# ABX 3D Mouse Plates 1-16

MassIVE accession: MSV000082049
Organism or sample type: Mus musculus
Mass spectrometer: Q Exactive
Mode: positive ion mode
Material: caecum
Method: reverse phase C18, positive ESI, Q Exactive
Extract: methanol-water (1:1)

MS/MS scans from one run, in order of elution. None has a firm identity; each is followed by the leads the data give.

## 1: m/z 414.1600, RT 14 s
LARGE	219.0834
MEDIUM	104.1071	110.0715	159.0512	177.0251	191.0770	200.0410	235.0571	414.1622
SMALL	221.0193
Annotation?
Fragments with one fitting formula: 110.0715 C5H8N3+, 104.1071 C5H14NO+.

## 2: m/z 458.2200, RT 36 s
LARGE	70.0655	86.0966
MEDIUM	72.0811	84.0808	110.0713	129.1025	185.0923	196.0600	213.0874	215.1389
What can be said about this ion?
Fragments with one fitting formula: 129.1025 C6H13N2O+, 110.0713 C5H8N3+, 86.0966 C5H12N+, 84.0808 C5H10N+, 72.0811 C4H10N+, 70.0655 C4H8N+.

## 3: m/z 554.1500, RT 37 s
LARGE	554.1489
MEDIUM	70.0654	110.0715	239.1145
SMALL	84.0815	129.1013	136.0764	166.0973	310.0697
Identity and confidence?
Fragments with one fitting formula: 166.0973 C8H12N3O+, 136.0764 C8H10NO+, 110.0715 C5H8N3+, 70.0654 C4H8N+.
